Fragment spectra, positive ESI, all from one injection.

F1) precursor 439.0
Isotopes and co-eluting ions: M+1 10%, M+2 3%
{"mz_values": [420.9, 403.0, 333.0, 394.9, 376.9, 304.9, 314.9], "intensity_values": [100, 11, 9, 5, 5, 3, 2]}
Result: Reads as inorganic or metal-containing ion. This scan alone may not settle the call. Retention time: 7.8 min. Collision energy 35.

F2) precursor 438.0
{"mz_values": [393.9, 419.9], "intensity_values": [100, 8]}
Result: Reads as inorganic or metal-containing ion. Retention time: 7.8 min. Collision energy 35.

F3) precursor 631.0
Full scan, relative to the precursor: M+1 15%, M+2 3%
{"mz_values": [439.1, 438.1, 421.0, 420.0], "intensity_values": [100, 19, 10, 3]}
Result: Reads as inorganic or metal-containing ion. This scan alone may not settle the call. Retention time: 8.0 min. Collision energy 35.

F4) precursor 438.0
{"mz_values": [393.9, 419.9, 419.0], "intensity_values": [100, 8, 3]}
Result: Reads as inorganic or metal-containing ion. Retention time: 7.9 min. Collision energy 35.

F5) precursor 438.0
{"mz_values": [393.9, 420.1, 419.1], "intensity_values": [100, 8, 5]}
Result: Reads as inorganic or metal-containing ion. This scan alone may not settle the call. Retention time: 7.9 min. Collision energy 35.

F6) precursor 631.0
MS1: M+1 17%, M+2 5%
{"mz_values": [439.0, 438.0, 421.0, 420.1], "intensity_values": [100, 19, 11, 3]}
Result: Reads as inorganic or metal-containing ion. Retention time: 7.9 min. Collision energy 35.

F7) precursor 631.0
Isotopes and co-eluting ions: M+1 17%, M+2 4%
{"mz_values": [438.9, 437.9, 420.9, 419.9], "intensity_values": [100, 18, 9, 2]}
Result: Reads as inorganic or metal-containing ion. Retention time: 8.1 min. Collision energy 35.

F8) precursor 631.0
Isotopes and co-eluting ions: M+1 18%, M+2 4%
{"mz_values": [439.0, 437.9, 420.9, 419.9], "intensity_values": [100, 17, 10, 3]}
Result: Reads as inorganic or metal-containing ion. This scan alone may not settle the call. Retention time: 7.9 min. Collision energy 35.

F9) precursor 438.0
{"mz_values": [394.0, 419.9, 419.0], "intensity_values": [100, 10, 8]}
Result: Reads as inorganic or metal-containing ion. This scan alone may not settle the call. Retention time: 8.1 min. Collision energy 35.

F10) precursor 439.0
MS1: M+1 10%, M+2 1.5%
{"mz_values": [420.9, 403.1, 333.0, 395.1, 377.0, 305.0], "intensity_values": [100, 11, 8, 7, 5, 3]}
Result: Reads as inorganic or metal-containing ion. This scan alone may not settle the call. Retention time: 7.9 min. Collision energy 35.

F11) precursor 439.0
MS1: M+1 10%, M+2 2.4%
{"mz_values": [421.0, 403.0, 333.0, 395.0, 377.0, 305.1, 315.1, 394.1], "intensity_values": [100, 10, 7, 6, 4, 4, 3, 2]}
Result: Reads as inorganic or metal-containing ion. This scan alone may not settle the call. Retention time: 7.9 min. Collision energy 35.

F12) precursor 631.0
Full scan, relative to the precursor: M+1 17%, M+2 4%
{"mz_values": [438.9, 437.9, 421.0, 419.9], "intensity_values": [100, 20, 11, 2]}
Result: Reads as inorganic or metal-containing ion. Retention time: 7.9 min. Collision energy 35.

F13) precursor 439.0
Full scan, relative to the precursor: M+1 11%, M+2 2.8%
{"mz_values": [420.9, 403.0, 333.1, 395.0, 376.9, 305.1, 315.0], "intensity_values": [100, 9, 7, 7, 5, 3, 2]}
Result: Reads as inorganic or metal-containing ion. This scan alone may not settle the call. Retention time: 7.8 min. Collision energy 35.

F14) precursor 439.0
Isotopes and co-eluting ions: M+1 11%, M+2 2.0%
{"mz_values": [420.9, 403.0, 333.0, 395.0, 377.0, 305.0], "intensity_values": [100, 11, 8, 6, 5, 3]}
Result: Reads as inorganic or metal-containing ion. This scan alone may not settle the call. Retention time: 8.0 min. Collision energy 35.

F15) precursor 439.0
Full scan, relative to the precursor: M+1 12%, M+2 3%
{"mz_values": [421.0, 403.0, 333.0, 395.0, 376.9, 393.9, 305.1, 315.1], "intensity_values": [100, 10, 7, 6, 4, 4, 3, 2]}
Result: Reads as inorganic or metal-containing ion. This scan alone may not settle the call. Retention time: 8.1 min. Collision energy 35.

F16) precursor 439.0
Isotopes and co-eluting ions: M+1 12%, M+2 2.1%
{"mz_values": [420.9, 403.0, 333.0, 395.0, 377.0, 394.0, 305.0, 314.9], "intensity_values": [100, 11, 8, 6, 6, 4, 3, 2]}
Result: Reads as inorganic or metal-containing ion. This scan alone may not settle the call. Retention time: 8.0 min. Collision energy 35.

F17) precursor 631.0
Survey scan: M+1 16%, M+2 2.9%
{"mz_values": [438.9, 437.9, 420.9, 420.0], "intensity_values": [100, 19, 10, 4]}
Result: Reads as inorganic or metal-containing ion. Retention time: 7.9 min. Collision energy 35.

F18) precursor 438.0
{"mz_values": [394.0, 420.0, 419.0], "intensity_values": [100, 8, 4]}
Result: Reads as inorganic or metal-containing ion. Retention time: 7.8 min. Collision energy 35.

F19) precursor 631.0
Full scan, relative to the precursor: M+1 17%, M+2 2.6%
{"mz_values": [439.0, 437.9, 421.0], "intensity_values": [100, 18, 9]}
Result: Reads as inorganic or metal-containing ion. Retention time: 8.0 min. Collision energy 35.

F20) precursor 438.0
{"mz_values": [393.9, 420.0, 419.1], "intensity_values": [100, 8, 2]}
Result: Reads as inorganic or metal-containing ion. Retention time: 7.8 min. Collision energy 35.

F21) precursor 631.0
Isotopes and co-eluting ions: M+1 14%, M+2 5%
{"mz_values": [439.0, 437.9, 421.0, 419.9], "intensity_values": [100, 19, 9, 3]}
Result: Reads as inorganic or metal-containing ion. Retention time: 8.0 min. Collision energy 35.

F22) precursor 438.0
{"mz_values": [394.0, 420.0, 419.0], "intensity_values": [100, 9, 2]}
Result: Reads as inorganic or metal-containing ion. Retention time: 8.0 min. Collision energy 35.

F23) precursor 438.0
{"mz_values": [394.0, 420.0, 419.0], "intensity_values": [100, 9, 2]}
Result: Reads as inorganic or metal-containing ion. This scan alone may not settle the call. Retention time: 8.0 min. Collision energy 35.

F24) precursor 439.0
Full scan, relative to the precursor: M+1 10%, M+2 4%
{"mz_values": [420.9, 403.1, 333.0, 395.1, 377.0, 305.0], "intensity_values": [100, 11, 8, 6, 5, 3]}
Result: Reads as inorganic or metal-containing ion. This scan alone may not settle the call. Retention time: 8.0 min. Collision energy 35.

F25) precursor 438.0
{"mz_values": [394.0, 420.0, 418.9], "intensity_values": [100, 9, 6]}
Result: Reads as inorganic or metal-containing ion. Retention time: 7.9 min. Collision energy 35.

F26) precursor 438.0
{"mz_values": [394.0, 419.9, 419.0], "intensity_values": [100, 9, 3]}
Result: Reads as inorganic or metal-containing ion. This scan alone may not settle the call. Retention time: 7.9 min. Collision energy 35.

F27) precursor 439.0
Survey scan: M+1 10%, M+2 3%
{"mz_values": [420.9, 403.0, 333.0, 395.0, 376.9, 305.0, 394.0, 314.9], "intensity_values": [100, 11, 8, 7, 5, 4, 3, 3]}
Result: Reads as inorganic or metal-containing ion. This scan alone may not settle the call. Retention time: 7.9 min. Collision energy 35.

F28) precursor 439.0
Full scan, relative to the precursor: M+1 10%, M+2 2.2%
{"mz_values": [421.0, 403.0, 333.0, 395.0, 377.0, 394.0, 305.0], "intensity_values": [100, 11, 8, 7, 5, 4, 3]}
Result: Reads as inorganic or metal-containing ion. Retention time: 7.9 min. Collision energy 35.

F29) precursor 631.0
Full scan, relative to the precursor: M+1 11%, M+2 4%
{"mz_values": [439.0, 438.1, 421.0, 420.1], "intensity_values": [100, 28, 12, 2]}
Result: Reads as inorganic or metal-containing ion. This scan alone may not settle the call. Retention time: 7.8 min. Collision energy 35.

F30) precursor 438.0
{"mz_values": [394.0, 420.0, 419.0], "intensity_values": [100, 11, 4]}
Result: Reads as inorganic or metal-containing ion. This scan alone may not settle the call. Retention time: 8.0 min. Collision energy 35.

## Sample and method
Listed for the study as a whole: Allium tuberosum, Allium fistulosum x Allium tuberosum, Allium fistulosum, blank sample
Acquired on: LTQ-FT (Thermo Fisher Scientific)
Sample: cultivar: Kinumidori; organism: Allium tuberosum; tissue: leaf
Study: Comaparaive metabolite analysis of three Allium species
